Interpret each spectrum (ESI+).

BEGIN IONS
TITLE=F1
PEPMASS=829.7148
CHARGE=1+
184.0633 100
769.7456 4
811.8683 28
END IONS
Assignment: Best ion formula, uncertain: C48H98N2O6P+. Retention 1489 s.

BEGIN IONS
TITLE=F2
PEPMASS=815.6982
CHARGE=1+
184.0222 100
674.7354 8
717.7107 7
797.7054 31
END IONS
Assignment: Composition C47H96N2O6P+; not identified further. A better scan would help confirm this. Retention 1494 s.

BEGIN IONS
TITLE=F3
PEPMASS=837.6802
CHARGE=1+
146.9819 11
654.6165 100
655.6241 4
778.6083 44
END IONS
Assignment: Likely the lipid SM 42:1;O2 (C47H95N2O6P, [M+Na]+). Retention 1461 s.
Peak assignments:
  146.9819 C2H5NaO4P+
  778.6083 C44H86NNaO6P+ loss of C3H9N

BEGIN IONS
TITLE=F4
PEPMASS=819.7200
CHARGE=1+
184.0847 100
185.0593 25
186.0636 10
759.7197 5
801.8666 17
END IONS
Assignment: Tentatively the lipid SM 42:0;O2 (C47H97N2O6P, [M+H]+). The selected precursor is its M+2 isotope peak. Retention 1475 s.

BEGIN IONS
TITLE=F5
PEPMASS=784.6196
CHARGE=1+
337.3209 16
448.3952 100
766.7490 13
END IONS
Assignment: Best ion formula, uncertain: C45H87NO7P+. Retention 1452 s.

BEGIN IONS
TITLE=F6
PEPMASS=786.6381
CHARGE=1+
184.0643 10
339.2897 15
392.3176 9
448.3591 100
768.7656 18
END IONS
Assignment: Composition C45H89NO7P+; not identified further. A better scan would help confirm this. Retention 1496 s.

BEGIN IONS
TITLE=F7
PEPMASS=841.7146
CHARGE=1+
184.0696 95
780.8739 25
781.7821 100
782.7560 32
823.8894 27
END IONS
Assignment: Best ion formula, uncertain: C49H98N2O6P+. A better scan would help confirm this. Some main peaks are unassigned, so the spectrum may be mixed. Retention 1459 s.

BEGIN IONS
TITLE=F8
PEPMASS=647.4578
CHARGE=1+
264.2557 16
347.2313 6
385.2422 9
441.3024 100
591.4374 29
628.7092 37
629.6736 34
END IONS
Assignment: Best ion formula, uncertain: C42H64O3P+. A better scan would help confirm this. Retention 1490 s.

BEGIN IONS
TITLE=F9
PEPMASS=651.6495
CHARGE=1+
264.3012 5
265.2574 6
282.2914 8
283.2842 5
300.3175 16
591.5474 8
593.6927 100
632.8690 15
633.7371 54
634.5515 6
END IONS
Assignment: Likely inorganic or metal-containing ion. A better scan would help confirm this. Retention 1439 s.

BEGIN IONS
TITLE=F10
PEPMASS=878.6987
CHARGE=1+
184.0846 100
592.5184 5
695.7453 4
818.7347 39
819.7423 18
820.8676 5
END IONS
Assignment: Best ion formula, uncertain: C52H97NO7P+. A better scan would help confirm this. Retention 1442 s.

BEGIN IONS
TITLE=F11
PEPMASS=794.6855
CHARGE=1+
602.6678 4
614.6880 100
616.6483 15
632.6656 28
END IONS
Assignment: Composition C48H92NO7+; not identified further. A better scan would help confirm this. Retention 1465 s.

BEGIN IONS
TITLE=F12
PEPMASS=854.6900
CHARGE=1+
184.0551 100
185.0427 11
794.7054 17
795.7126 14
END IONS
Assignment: Best ion formula, uncertain: C50H95NO7P+. The selected precursor is its M+2 isotope peak. Retention 1440 s.

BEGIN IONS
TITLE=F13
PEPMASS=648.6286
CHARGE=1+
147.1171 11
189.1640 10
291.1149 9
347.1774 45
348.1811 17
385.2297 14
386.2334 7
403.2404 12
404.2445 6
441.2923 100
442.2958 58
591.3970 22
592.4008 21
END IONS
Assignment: Composition C42H82NO3+; not identified further. A better scan would help confirm this. Retention 1478 s.

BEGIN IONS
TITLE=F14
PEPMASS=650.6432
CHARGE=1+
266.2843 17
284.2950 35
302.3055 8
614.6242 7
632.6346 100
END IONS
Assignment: Tentatively the lipid Cer 42:1;O2 (C42H83NO3, [M+H]+). Retention 1484 s.
Peak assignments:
  266.2843 C18H36N+
  284.2950 C18H38NO+
  302.3055 C18H40NO2+
  614.6242 C42H80NO+ loss of 2 H2O
  632.6346 C42H82NO2+ loss of H2O

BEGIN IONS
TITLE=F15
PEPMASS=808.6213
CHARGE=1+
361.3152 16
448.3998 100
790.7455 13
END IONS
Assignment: Composition C47H87NO7P+; not identified further. A better scan would help confirm this. Retention 1444 s.

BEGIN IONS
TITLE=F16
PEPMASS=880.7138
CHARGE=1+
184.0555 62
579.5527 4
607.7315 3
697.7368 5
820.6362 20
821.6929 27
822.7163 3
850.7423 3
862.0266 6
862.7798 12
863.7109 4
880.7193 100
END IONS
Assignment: Best ion formula, uncertain: C52H99NO7P+. A better scan would help confirm this. Retention 1464 s.

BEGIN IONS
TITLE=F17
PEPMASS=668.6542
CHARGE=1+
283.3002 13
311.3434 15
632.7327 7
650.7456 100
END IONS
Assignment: Composition C42H86NO4+; not identified further. A better scan would help confirm this. Some main peaks are unassigned, so the spectrum may be mixed. Retention 1495 s.

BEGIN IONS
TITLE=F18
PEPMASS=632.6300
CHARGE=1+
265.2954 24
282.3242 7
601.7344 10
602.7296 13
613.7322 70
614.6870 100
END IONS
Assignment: Likely inorganic or metal-containing ion. A better scan would help confirm this. Retention 1468 s.

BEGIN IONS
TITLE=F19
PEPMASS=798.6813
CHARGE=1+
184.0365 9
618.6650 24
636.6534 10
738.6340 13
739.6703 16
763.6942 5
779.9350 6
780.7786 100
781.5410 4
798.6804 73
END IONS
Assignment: Composition C47H92NO8+; not identified further. A better scan would help confirm this. Retention 1446 s.

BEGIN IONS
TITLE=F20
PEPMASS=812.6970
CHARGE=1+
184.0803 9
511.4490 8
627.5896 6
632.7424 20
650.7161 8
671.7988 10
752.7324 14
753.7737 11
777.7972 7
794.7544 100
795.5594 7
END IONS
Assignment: Composition C48H94NO8+; not identified further. A better scan would help confirm this. Some main peaks are unassigned, so the spectrum may be mixed. Retention 1475 s.

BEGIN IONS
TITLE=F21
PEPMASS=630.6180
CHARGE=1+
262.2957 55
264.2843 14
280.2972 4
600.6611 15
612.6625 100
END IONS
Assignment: Composition C42H80NO2+; not identified further. A better scan would help confirm this. Some main peaks are unassigned, so the spectrum may be mixed. Retention 1477 s.

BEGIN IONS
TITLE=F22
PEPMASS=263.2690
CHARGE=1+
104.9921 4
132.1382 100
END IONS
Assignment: Best ion formula, uncertain: C14H35N2O2+. Retention 1486 s.
Peak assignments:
  132.1382 C7H18NO+

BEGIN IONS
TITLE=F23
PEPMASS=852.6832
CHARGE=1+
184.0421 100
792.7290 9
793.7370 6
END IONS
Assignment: Best ion formula, uncertain: C50H95NO7P+. A better scan would help confirm this. Retention 1438 s.

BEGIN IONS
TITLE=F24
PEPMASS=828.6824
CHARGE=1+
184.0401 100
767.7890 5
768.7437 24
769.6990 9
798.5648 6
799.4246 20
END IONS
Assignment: Lipid PC O-40:2 (C48H94NO7P, [M+H]+); chains and positions are not fixed. A better scan would help confirm this. Retention 1449 s.
Peak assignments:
  184.0401 C11H6NO2+

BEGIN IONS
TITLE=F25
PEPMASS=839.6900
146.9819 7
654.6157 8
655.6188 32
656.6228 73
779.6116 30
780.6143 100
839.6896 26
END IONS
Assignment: Best ion formula, uncertain: C47H95N2NaO6P+. The selected precursor is its M+2 isotope peak. Retention 1459 s.

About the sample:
Organism or sample type: Homo sapiens
MS platform: LTQ Velos ETD
Sample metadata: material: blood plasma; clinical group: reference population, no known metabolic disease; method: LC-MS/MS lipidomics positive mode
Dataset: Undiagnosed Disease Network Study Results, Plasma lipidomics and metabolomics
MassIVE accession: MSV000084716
